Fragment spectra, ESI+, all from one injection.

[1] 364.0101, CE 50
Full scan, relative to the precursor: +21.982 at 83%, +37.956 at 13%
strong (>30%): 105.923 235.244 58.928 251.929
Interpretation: Likely inorganic or metal-containing ion. Elutes at 11.4 min.

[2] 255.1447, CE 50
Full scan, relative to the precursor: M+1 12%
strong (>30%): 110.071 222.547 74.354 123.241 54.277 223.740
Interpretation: Ion formula probably C11H19N4O3+. A better scan would help confirm this. Much of the strong signal is not assigned to this ion. Elutes at 11.6 min.

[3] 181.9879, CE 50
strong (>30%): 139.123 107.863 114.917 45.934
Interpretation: Likely inorganic or metal-containing ion. The spectrum may be mixed. Elutes at 11.7 min.

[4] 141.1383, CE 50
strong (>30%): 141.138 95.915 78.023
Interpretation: The ion is C8H17N2+. Another ion of the same compound would help confirm this. The spectrum may be mixed. Elutes at 12.2 min.

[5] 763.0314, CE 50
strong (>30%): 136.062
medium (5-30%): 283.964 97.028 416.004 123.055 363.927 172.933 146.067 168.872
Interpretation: Small ions: 136.062 C5H6N5+, 123.055 C6H7N2O+, 97.028 C5H5O2+. Often a marker: 136.062 (protonated adenine); isomers are possible. No formula scored well. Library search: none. Elutes at 12.4 min.

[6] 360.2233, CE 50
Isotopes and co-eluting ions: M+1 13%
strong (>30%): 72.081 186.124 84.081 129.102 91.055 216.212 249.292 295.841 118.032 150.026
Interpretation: Ion formula probably C15H30N5O5+. Elutes at 12.4 min.
Peak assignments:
186.124: C8H16N3O2+ (C7H14N2O3 lost)
129.102: C6H13N2O+
91.055: C7H7+
84.081: C5H10N+
72.081: C4H10N+

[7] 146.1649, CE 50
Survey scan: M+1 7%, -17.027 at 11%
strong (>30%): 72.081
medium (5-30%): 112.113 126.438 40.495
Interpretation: [M+H]+ of C7H19N3; probably spermidine, NCCCCNCCCN or a near isomer. Elutes at 12.5 min.
Peak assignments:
72.081: C4H10N+ (C3H10N2 lost)
Structure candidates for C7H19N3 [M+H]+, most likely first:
spermidine, NCCCCNCCCN: 47%
something else: 53%

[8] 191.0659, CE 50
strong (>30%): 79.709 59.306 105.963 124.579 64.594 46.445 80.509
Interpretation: The ion is C6H11N2O5+. A better scan would help confirm this. Much of the strong signal is not assigned to this ion. The spectrum may be mixed. Elutes at 12.8 min.

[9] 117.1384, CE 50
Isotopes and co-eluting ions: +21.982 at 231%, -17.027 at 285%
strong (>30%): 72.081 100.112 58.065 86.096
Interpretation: Ion C6H17N2+, likely [M+H]+ of C6H16N2; structure open. Likely class: Organonitrogen compounds. Elutes at 12.9 min.
Peak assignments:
100.112: C6H14N+ (NH3 lost)
86.096: C5H12N+ (CH5N lost)
72.081: C4H10N+ (C2H7N lost)
58.065: C3H8N+ (C3H9N lost)

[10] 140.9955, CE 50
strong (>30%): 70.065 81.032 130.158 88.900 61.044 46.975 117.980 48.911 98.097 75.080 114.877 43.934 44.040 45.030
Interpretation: Likely inorganic or metal-containing ion. A better scan would help confirm this. The spectrum may be mixed. Elutes at 12.9 min.

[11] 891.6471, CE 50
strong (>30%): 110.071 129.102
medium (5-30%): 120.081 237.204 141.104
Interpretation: Small ions: 129.102 C6H13N2O+, 120.081 C8H10N+, 110.071 C5H8N3+. Often a marker: 120.081 (phenylalanine immonium), 110.071 (histidine immonium); isomers are possible. No formula scored well. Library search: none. Elutes at 13.1 min.

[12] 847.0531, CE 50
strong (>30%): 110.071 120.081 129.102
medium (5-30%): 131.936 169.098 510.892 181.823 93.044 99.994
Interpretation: Small ions: 129.102 C6H13N2O+, 120.081 C8H10N+, 110.071 C5H8N3+, 93.044 C5H5N2+. Often a marker: 120.081 (phenylalanine immonium), 110.071 (histidine immonium); isomers are possible. No formula scored well. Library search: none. The spectrum may be mixed. Elutes at 13.2 min.

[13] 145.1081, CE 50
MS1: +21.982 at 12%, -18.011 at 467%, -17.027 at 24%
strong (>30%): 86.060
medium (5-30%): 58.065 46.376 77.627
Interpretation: Ion C5H13N4O+, likely [M+H]+ of C5H12N4O; structure open. A better scan would help confirm this. Elutes at 13.2 min.
Peak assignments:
86.060: C4H8NO+ (CH5N3 lost)
58.065: C3H8N+ (C2H5N3O lost)
Structure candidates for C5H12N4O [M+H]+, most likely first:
4-guanidinobutanamide, NC(=O)CCCN=C(N)N: 16%
N-[3-(diaminomethylideneamino)propyl]formamide, NC(N)=NCCCNC=O: 16%
something else: 68%

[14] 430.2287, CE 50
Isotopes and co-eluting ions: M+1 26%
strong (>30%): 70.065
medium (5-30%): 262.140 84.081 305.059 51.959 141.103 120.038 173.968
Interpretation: Ion C18H32N5O7+, likely [M+H]+ of C18H31N5O7; structure open. Likely class: Polypeptides. A better scan would help confirm this. Elutes at 13.3 min.
Peak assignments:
262.140: C10H20N3O5+ (C8H12N2O2 lost)
141.103: C7H13N2O+
84.081: C5H10N+
70.065: C4H8N+

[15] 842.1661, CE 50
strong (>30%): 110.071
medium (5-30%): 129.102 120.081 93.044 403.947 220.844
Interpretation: Small ions: 129.102 C6H13N2O+, 120.081 C8H10N+, 110.071 C5H8N3+, 93.044 C5H5N2+. Often a marker: 120.081 (phenylalanine immonium), 110.071 (histidine immonium); isomers are possible. No formula scored well. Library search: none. Elutes at 13.4 min.

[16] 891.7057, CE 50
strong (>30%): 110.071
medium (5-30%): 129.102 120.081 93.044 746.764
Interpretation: Small ions: 129.102 C6H13N2O+, 120.081 C8H10N+, 110.071 C5H8N3+, 93.044 C5H5N2+. Often a marker: 120.081 (phenylalanine immonium), 110.071 (histidine immonium); isomers are possible. No formula scored well. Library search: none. The spectrum may be mixed. Elutes at 13.5 min.

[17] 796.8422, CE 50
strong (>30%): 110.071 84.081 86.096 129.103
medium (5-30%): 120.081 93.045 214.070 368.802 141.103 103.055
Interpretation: Small ions: 129.103 C6H13N2O+, 120.081 C8H10N+, 110.071 C5H8N3+, 103.055 C8H7+, 86.096 C5H12N+, 84.081 C5H10N+. Often a marker: 120.081 (phenylalanine immonium), 110.071 (histidine immonium), 86.096 (leucine or isoleucine immonium); isomers are possible. No formula scored well. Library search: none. The spectrum may be mixed. Elutes at 13.6 min.

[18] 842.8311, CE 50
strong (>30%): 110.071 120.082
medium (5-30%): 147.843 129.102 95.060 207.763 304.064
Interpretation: Small ions: 129.102 C6H13N2O+, 110.071 C5H8N3+, 95.060 C5H7N2+. Often a marker: 110.071 (histidine immonium); isomers are possible. No formula scored well. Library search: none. The spectrum may be mixed. Elutes at 13.7 min.

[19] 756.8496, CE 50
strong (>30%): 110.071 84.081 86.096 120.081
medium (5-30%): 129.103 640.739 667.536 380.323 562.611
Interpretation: Small ions: 129.103 C6H13N2O+, 120.081 C8H10N+, 110.071 C5H8N3+, 86.096 C5H12N+, 84.081 C5H10N+. Often a marker: 120.081 (phenylalanine immonium), 110.071 (histidine immonium), 86.096 (leucine or isoleucine immonium); isomers are possible. No formula scored well. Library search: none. Elutes at 13.8 min.

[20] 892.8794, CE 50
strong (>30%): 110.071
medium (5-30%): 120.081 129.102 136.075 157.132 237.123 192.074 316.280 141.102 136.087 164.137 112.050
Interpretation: Small ions: 141.102 C7H13N2O+, 136.087 C7H10N3+, 136.075 C8H10NO+, 129.102 C6H13N2O+, 120.081 C8H10N+, 110.071 C5H8N3+. Often a marker: 120.081 (phenylalanine immonium), 110.071 (histidine immonium); isomers are possible. No formula scored well. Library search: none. The spectrum may be mixed. Elutes at 14.0 min.

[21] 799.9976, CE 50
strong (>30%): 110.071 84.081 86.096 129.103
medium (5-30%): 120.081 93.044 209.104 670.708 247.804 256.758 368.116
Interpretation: Small ions: 129.103 C6H13N2O+, 120.081 C8H10N+, 110.071 C5H8N3+, 93.044 C5H5N2+, 86.096 C5H12N+, 84.081 C5H10N+. Often a marker: 120.081 (phenylalanine immonium), 110.071 (histidine immonium), 86.096 (leucine or isoleucine immonium); isomers are possible. No formula scored well. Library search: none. Elutes at 14.1 min.

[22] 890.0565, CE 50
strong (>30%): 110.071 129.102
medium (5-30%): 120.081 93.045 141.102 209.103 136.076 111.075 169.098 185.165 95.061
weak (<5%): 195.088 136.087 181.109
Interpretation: Small ions: 136.076 C8H10NO+, 129.102 C6H13N2O+, 120.081 C8H10N+, 110.071 C5H8N3+, 95.061 C5H7N2+, 93.045 C5H5N2+. Often a marker: 120.081 (phenylalanine immonium), 110.071 (histidine immonium); isomers are possible. No formula scored well. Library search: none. The spectrum may be mixed. Elutes at 14.2 min.

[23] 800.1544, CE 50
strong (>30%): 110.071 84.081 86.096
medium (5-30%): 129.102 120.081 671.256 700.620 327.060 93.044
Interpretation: Small ions: 129.102 C6H13N2O+, 120.081 C8H10N+, 110.071 C5H8N3+, 93.044 C5H5N2+, 86.096 C5H12N+, 84.081 C5H10N+. Often a marker: 120.081 (phenylalanine immonium), 110.071 (histidine immonium), 86.096 (leucine or isoleucine immonium); isomers are possible. No formula scored well. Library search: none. The spectrum may be mixed. Elutes at 14.2 min.

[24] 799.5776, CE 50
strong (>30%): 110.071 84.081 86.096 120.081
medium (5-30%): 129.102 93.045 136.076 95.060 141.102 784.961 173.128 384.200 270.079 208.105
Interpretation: Small ions: 173.128 C8H17N2O2+, 141.102 C7H13N2O+, 129.102 C6H13N2O+, 120.081 C8H10N+, 110.071 C5H8N3+, 95.060 C5H7N2+, 93.045 C5H5N2+, 86.096 C5H12N+, 84.081 C5H10N+. Often a marker: 120.081 (phenylalanine immonium), 110.071 (histidine immonium), 86.096 (leucine or isoleucine immonium); isomers are possible. No formula scored well. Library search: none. The spectrum may be mixed. Elutes at 14.3 min.

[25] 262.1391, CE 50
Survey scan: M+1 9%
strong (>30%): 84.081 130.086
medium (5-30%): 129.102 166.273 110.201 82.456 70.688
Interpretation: Ion C10H20N3O5+, likely [M+H]+ of C10H19N3O5; structure open. Likely class: Carboxylic acids and derivatives. Elutes at 14.3 min.
Peak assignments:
130.086: C6H12NO2+ (C4H8N2O3 lost)
129.102: C6H13N2O+ (C4H7NO4 lost)
84.081: C5H10N+ (C5H10N2O5 lost)
Structure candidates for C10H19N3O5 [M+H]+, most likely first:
Aspartylysine, NCCCCC(NC(=O)CC(N)C(=O)O)C(=O)O: 30%
Alpha-Aspartyl-lysine, NCCCCC(NC(=O)C(N)CC(=O)O)C(=O)O: 3%
something else: 67%

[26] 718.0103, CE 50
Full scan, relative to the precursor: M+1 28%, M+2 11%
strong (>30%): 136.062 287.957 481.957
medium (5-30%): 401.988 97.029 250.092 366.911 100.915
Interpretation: Small ions: 136.062 C5H6N5+, 97.029 C5H5O2+. Often a marker: 136.062 (protonated adenine); isomers are possible. No formula scored well. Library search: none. Elutes at 14.4 min.

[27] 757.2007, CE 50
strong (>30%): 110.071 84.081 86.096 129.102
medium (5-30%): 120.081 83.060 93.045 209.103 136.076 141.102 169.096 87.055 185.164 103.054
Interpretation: Small ions: 141.102 C7H13N2O+, 136.076 C8H10NO+, 129.102 C6H13N2O+, 120.081 C8H10N+, 110.071 C5H8N3+, 103.054 C8H7+, 93.045 C5H5N2+, 87.055 C3H7N2O+, 86.096 C5H12N+, 84.081 C5H10N+, 83.060 C4H7N2+. Often a marker: 120.081 (phenylalanine immonium), 110.071 (histidine immonium), 86.096 (leucine or isoleucine immonium); isomers are possible. No formula scored well. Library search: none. The spectrum may be mixed. Elutes at 14.5 min.

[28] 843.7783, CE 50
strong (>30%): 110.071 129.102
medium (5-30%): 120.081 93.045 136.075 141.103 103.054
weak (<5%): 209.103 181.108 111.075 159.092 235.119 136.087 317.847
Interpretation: Small ions: 136.075 C8H10NO+, 129.102 C6H13N2O+, 120.081 C8H10N+, 110.071 C5H8N3+, 103.054 C8H7+, 93.045 C5H5N2+. Often a marker: 120.081 (phenylalanine immonium), 110.071 (histidine immonium); isomers are possible. No formula scored well. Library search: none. The spectrum may be mixed. Elutes at 14.5 min.

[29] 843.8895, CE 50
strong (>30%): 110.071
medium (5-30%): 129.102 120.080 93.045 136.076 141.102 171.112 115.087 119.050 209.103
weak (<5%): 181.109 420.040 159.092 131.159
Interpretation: Small ions: 171.112 C8H15N2O2+, 141.102 C7H13N2O+, 136.076 C8H10NO+, 129.102 C6H13N2O+, 120.080 C8H10N+, 110.071 C5H8N3+, 93.045 C5H5N2+. Often a marker: 120.080 (phenylalanine immonium), 110.071 (histidine immonium); isomers are possible. No formula scored well. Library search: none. The spectrum may be mixed. Elutes at 14.6 min.

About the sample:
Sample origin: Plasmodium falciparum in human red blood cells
Mass spectrometer: Thermo Orbitrap Exploris 240
Material: red blood cells
Strain: PfD7-GFP
Treatment: vehicle (DMSO)
Time: 8 h
Health: infected
Sample: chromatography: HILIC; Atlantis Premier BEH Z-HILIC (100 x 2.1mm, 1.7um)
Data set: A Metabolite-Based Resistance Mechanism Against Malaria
